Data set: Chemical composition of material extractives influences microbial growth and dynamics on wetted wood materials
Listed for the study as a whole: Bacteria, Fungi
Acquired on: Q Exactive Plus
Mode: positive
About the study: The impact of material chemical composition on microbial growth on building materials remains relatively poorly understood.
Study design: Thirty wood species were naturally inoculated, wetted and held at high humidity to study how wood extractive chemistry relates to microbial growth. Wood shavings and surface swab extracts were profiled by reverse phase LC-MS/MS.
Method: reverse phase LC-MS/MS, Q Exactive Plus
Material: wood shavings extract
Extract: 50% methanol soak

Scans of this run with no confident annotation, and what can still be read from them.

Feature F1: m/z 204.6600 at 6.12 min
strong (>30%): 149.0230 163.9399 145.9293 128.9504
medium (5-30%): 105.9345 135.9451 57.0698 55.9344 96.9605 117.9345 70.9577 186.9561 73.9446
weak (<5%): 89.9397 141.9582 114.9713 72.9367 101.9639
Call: Likely inorganic or metal-containing ion. Estimated probability 0.65.

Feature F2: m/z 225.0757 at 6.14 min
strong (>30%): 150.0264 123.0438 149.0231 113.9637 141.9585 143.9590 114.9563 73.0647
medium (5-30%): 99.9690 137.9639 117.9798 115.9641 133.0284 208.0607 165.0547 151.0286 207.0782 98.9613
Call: Likely formula C11H12O5 ([M+H]+, ion C11H13O5+). Some main peaks are unassigned, so the spectrum may be mixed.

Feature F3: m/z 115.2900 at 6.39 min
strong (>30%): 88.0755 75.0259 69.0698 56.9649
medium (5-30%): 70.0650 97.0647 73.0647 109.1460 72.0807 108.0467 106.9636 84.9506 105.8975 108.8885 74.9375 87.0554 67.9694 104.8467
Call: Formula: undetermined. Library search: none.

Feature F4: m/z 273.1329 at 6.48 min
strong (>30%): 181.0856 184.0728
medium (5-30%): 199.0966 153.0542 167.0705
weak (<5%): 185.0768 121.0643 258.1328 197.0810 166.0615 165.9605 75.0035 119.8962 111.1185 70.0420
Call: Formula candidates: C13H21O6+ (score 0.86, explains 78%). Top candidate: [M+H]+ of C13H20O6. Under C13H21O6+: fragments: 199.0966 C10H15O4+, 181.0856 C10H13O3+, 167.0705 C9H11O3+, 153.0542 C8H9O3+. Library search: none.

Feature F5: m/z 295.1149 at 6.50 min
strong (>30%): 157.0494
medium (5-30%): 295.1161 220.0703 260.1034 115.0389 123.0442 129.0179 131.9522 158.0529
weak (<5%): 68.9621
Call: Likely formula C13H20O6 ([M+Na]+, ion C13H20NaO6+). This ion alone may not settle the call. Estimated probability 0.75.
Annotated peaks: 115.0389: C5H7O3+; 123.0442: C7H7O2+; 129.0179: C5H5O4+; 157.0494: C7H9O4+; 220.0703: C10H13NaO4+•; 295.1161: precursor

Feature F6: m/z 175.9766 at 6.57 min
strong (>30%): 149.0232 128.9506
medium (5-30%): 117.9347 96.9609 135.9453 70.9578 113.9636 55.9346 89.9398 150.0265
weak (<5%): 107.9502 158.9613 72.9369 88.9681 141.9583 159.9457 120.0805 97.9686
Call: Likely inorganic or metal-containing ion. Estimated probability 0.80.

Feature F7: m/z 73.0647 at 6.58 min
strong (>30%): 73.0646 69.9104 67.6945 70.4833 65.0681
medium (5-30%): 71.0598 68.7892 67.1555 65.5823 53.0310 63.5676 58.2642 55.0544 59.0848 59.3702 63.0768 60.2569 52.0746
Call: Likely formula C4H8O ([M+H]+, ion C4H9O+).

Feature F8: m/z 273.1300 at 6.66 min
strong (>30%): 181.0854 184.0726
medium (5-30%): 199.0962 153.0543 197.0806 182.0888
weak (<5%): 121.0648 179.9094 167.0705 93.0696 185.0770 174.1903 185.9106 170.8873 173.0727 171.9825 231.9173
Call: Formula candidates: C11H22NaO6+ (score 0.11, explains 73%). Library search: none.

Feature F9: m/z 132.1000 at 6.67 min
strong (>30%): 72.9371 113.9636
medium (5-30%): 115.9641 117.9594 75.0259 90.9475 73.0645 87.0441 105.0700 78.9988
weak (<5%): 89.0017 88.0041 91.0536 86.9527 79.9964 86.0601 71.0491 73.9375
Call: By mass alone: 87.0441 C4H7O2+. Formula: undetermined. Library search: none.

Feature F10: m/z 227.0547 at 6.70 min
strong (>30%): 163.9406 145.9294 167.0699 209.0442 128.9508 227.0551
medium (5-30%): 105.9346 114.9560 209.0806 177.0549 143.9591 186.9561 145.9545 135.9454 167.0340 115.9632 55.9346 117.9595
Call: Likely formula C10H10O6 ([M+H]+, ion C10H11O6+). Some main peaks are unassigned, so the spectrum may be mixed.

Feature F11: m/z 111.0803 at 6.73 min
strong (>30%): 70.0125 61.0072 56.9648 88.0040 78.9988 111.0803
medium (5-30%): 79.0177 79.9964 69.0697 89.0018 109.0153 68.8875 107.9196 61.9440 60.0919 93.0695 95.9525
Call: Likely formula C7H10O ([M+H]+, ion C7H11O+). Some main peaks are unassigned, so the spectrum may be mixed.

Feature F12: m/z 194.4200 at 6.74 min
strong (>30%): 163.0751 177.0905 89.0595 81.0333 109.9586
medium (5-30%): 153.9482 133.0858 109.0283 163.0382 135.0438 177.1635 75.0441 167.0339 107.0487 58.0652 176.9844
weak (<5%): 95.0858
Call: Formula: undetermined. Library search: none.

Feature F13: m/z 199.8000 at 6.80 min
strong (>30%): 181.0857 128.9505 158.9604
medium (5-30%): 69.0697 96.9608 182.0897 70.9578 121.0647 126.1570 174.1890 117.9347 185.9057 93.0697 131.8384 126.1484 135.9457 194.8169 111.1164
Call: Formula: undetermined. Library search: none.

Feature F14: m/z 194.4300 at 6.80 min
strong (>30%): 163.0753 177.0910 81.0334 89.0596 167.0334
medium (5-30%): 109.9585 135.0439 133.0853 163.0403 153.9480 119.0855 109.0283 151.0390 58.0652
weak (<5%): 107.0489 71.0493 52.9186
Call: Formula: undetermined. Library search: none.

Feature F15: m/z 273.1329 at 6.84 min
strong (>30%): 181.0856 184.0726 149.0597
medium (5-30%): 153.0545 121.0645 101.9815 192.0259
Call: Formula candidates: C13H21O6+ (score 0.84, explains 85%). Top candidate: [M+H]+ of C13H20O6. Under C13H21O6+: peaks explained: 181.0856 C10H13O3+, 153.0545 C8H9O3+, 149.0597 C9H9O2+, 121.0645 C8H9O+. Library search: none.

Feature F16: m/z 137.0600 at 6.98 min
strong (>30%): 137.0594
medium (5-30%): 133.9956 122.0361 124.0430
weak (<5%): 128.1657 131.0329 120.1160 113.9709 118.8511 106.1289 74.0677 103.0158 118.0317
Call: Composition C8H9O2+; not identified further. May be an in-source fragment.

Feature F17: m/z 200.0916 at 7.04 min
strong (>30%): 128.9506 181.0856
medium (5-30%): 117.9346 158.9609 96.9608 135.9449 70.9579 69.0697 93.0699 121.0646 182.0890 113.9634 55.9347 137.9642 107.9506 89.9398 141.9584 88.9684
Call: Tentative composition C9H14NO4+. Some main peaks are unassigned, so the spectrum may be mixed.

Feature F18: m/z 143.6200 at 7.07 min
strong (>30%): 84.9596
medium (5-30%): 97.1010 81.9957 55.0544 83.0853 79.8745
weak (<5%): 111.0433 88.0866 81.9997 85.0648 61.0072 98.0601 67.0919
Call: Formula: undetermined. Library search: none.

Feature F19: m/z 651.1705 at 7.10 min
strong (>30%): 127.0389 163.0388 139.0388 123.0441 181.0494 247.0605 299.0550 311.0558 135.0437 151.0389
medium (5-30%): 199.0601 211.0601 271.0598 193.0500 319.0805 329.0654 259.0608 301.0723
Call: Formula candidates: C33H31O14+ (score 0.65, explains 96%); C21H35N2O21+ (score 0.15, explains 100%). Top candidate: [M+H]+ of C33H30O14. Under C33H31O14+: fragment formulas: 329.0654 C17H13O7+, 319.0805 C16H15O7+, 311.0558 C17H11O6+, 299.0550 C16H11O6+, 271.0598 C15H11O5+, 259.0608 C14H11O5+, 247.0605 C13H11O5+, 211.0601 C10H11O5+, 199.0601 C9H11O5+, 193.0500 C10H9O4+, 181.0494 C9H9O4+, 163.0388 C9H7O3+, 151.0389 C8H7O3+, 139.0388 C7H7O3+, 135.0437 C8H7O2+, 127.0389 C6H7O3+, 123.0441 C7H7O2+. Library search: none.

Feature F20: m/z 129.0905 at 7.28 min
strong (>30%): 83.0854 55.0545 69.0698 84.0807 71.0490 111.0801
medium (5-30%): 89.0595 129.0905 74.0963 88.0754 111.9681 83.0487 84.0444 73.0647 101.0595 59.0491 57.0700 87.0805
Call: Neutral losses: H2O to 111.0801, CH2O2 to 83.0854, C2H6O to 83.0487, C2H4O2 to 69.0698. By mass alone: 89.0595 C4H9O2+, 88.0754 C4H10NO+, 87.0805 C5H11O+, 84.0807 C5H10N+, 84.0444 C4H6NO+, 83.0854 C6H11+, 73.0647 C4H9O+, 69.0698 C5H9+, 59.0491 C3H7O+, 57.0700 C4H9+, 55.0545 C4H7+. Possible markers: 84.0807 (lysine or pipecolate immonium). Formula: undetermined. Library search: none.

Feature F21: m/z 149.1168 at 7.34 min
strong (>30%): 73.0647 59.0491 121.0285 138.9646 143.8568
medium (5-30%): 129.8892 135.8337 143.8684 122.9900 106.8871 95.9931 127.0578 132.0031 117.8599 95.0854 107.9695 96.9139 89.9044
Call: Likely formula C7H16O3 ([M+H]+, ion C7H17O3+).

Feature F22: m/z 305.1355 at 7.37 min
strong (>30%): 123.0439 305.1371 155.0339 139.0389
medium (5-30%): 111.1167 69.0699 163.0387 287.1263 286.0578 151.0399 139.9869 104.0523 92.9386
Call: Tentative composition C15H22NaO5+. Estimated probability 0.85.
Annotated peaks: 69.0699: C5H9+; 111.1167: C8H15+; 123.0439: C7H7O2+; 139.0389: C7H7O3+; 155.0339: C7H7O4+; 163.0387: C9H7O3+; 287.1263: C15H20NaO4+; 305.1371: precursor

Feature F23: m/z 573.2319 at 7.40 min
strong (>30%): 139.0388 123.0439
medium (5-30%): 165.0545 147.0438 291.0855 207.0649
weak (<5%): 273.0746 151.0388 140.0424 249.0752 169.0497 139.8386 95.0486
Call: Tentative composition C30H37O11+. Estimated probability 0.51.
Annotated peaks: 123.0439: C7H7O2+; 139.0388: C7H7O3+; 147.0438: C9H7O2+; 165.0545: C9H9O3+; 207.0649: C11H11O4+; 291.0855: C15H15O6+

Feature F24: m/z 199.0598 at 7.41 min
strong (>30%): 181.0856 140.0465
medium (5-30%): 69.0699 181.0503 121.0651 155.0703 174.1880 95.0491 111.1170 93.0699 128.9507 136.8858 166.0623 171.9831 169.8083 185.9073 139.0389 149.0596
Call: Composition C9H11O5+; not identified further. Class: Benzene and substituted derivatives. Estimated probability 0.99.
Annotated peaks: 69.0699: C5H9+; 93.0699: C7H9+; 95.0491: C6H7O+; 121.0651: C8H9O+; 139.0389: C7H7O3+; 140.0465: C7H8O3+•; 155.0703: C8H11O3+; 181.0503: C9H9O4+

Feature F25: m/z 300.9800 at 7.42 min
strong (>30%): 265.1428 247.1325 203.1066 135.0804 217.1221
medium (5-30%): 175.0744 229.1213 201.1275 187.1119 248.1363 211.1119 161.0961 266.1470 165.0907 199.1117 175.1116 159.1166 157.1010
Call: Formula: undetermined. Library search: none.
